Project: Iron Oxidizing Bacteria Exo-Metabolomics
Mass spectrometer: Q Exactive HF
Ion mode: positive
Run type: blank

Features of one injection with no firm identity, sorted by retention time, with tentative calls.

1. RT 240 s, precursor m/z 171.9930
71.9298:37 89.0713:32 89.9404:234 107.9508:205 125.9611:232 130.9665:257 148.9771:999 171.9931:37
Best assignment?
Reads as inorganic or metal-containing ion.

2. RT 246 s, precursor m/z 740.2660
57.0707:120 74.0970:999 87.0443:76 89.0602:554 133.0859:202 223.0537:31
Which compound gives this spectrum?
Small ions: 133.0859 C6H13O3+, 89.0602 C4H9O2+, 87.0443 C4H7O2+, 74.0970 C4H12N+.

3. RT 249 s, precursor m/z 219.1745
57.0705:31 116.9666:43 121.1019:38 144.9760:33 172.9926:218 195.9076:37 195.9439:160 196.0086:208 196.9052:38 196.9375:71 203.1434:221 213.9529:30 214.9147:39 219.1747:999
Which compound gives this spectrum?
Composition C15H23O+; not identified further.

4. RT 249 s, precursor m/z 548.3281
65.9063:38 73.0291:999[C3H5O2+] 74.0969:83 87.0443:63[C4H7O2+] 89.0602:611[C4H9O2+] 117.9244:35 133.0858:225[C6H13O3+] 177.1121:96[C8H17O4+] 216.8315:263 303.3210:67 326.2579:40 386.6768:37 484.1787:40
Identity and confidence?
Likely formula C23H46O13 ([M+NH4]+, ion C23H50NO13+). Class: Carboxylic acids and derivatives.
Chance of each structure for C23H46O13 [M+NH4]+: O=COCCOCCOCCOCCOCCOCCOCCOCCOCCOCCOCCO (in silico): 0.20; not listed: 0.80

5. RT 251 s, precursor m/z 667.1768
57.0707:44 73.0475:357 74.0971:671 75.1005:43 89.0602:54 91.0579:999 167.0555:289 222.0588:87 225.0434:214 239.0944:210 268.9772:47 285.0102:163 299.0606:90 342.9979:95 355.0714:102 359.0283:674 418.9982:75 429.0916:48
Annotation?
Reads as siloxane background ion.

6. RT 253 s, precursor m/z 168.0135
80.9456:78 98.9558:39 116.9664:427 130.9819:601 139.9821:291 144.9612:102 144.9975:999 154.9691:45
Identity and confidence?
Reads as inorganic or metal-containing ion.

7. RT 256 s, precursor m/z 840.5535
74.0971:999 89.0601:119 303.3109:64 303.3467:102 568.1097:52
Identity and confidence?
Small ions: 89.0601 C4H9O2+, 74.0971 C4H12N+.

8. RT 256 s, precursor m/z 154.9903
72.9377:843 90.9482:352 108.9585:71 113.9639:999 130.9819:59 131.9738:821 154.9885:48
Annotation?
Reads as inorganic or metal-containing ion.

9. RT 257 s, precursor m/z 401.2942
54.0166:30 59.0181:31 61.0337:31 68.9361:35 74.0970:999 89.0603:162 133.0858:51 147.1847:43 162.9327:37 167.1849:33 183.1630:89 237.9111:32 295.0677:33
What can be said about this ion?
Small ions: 89.0603 C4H9O2+, 74.0970 C4H12N+.

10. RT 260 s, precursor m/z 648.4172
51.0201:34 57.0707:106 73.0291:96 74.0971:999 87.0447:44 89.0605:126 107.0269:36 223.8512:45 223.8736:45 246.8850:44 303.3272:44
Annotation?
Ranked ion formulas (unconfirmed): C29H62NO14+ 0.37. Small ions: 89.0605 C4H9O2+, 74.0971 C4H12N+, 73.0291 C3H5O2+.

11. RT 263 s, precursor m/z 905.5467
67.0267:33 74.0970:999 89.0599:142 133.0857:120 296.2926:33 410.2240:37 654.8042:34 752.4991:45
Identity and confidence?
Small ions: 89.0599 C4H9O2+, 74.0970 C4H12N+.

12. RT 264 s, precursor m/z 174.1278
57.0705:47[C4H9+] 72.9377:21 89.9400:22 89.9641:37 90.9483:24 118.0652:59[C8H8N+ (C4H8 lost)] 125.9611:28 130.9664:38 132.0810:223[C9H10N+ (C3H6 lost)] 144.0811:34[C10H10N+ (C2H6 lost)] 145.0883:28[C10H11N+•] 146.0964:19[C10H12N+ (C2H4 lost)] 148.9773:138 150.9721:28 151.9378:40 158.0967:25[C11H12N+ (CH4 lost)] 159.1041:61[C11H13N+•] 174.1278:999[precursor]
What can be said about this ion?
[M+H]+ of C12H15N; a weak lead is 2,2,4-Trimethyl-1,2-dihydroquinoline, CC1=CC(C)(C)Nc2ccccc21 or something close to it.
Chance of each structure for C12H15N [M+H]+: 2,2,4-Trimethyl-1,2-dihydroquinoline, CC1=CC(C)(C)Nc2ccccc21: 0.38; not listed: 0.62

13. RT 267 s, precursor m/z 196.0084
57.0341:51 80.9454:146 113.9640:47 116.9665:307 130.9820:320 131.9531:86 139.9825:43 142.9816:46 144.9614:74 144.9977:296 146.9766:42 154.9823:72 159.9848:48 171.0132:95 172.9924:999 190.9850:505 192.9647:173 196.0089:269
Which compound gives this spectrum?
Reads as inorganic or metal-containing ion.

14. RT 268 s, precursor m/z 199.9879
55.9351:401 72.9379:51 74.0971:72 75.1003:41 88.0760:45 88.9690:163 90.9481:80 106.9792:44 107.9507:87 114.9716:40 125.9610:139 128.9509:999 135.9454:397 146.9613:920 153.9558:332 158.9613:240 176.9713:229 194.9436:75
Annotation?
Reads as inorganic or metal-containing ion.

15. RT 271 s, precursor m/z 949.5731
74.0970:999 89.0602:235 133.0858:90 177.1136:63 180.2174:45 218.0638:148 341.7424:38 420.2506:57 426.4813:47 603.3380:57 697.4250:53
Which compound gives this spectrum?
Small ions: 89.0602 C4H9O2+, 74.0970 C4H12N+.

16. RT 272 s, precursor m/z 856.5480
72.0196:35 73.0289:46[C3H5O2+] 74.0971:67 87.0448:200[C4H7O2+] 89.0602:999[C4H9O2+] 99.0247:33 117.0913:38 133.0859:448[C6H13O3+] 177.1119:80[C8H17O4+] 226.0624:37 303.3421:114 335.9388:35
Annotation?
Tentative composition C38H82NO19+.
Chance of each structure for C38H78O19 [M+NH4]+: CCC(CO)(COCCOCCOCCOCCOCCOCCOCCOCCO)COCCOCCOCCOCCOCCOCCOCCOCCO (in silico): 0.08; OCCOCCOCCOCCOCCOCCOCCOCCOCCCCOCCOCCOCCOCCOCCOCCOCCOCCOCCO: 0.04; not listed: 0.88

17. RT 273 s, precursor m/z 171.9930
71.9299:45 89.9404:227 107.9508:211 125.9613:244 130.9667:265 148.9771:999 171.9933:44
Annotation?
Reads as inorganic or metal-containing ion.

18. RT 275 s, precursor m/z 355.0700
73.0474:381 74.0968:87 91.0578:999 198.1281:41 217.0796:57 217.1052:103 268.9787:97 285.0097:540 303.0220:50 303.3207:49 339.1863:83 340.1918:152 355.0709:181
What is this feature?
Reads as siloxane background ion.

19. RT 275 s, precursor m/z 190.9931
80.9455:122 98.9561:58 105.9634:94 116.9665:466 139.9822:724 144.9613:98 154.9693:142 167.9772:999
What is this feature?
Reads as inorganic or metal-containing ion.

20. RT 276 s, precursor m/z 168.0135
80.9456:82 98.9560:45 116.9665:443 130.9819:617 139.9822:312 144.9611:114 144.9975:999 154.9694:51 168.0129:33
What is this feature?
Reads as inorganic or metal-containing ion.

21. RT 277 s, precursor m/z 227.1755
57.0707:33 69.0706:37 72.0450:31 86.0970:999[C5H12N+] 100.1127:47[C6H14N+] 114.0914:123[C6H12NO+] 114.1119:30 154.1597:137[C10H20N+ (C2H3NO2 lost)] 182.1538:217[C11H20NO+ (CH3NO lost)] 198.9193:32 199.1810:87[C11H23N2O+ (CO lost)] 203.7878:32 216.8895:34 216.9104:75 217.9305:75 217.9565:79 227.1759:329[precursor]
What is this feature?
[M+H]+ of C12H22N2O2; a weak lead is Cyclo(L-leucyl-leucyl), CC(C)CC1NC(=O)C(CC(C)C)NC1=O or something close to it.
Chance of each structure for C12H22N2O2 [M+H]+: Cyclo(L-leucyl-leucyl), CC(C)CC1NC(=O)C(CC(C)C)NC1=O: 0.37; Cyclo-(Leu-Ile), CCC(C)C1N=C(O)C(CC(C)C)N=C1O: 0.04; not listed: 0.59

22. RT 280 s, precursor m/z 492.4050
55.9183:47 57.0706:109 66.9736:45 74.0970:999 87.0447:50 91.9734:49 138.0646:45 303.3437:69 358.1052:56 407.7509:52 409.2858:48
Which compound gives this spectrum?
Ranked ion formulas (unconfirmed): C30H54NO4+ 0.78. If right, neutral C30H53NO4, [M+H]+. Assuming C30H54NO4+: peaks explained: 87.0447 C4H7O2+, 74.0970 C4H12N+, 57.0706 C4H9+.

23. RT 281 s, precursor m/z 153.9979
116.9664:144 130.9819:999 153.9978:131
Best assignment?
Reads as inorganic or metal-containing ion.

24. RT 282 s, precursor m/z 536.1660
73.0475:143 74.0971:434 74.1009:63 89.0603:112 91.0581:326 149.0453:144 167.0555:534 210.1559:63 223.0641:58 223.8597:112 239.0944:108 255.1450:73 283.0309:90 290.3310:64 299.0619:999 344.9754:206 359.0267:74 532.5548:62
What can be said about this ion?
Reads as siloxane background ion.

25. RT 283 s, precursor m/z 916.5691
73.0654:40[C4H9O+] 87.0446:244[C4H7O2+] 89.0602:999[C4H9O2+ (piece *CCOCCO)] 107.0706:31 131.0703:42[C6H11O3+] 133.0860:376[C6H13O3+ (piece *CCOCCOCCO)] 177.1120:80[C8H17O4+ (piece *CCOCCOCCOCCO)]
Which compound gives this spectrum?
[M+NH4]+ of C40H82O21, probably OCCOCCOCCOCCOCCOCCOCCOCCOCCOCCOCCOCCOCCOCCOCCOCCOCCOCCOCCOCCO.
Chance of each structure for C40H82O21 [M+NH4]+: OCCOCCOCCOCCOCCOCCOCCOCCOCCOCCOCCOCCOCCOCCOCCOCCOCCOCCOCCOCCO: 0.77; not listed: 0.23
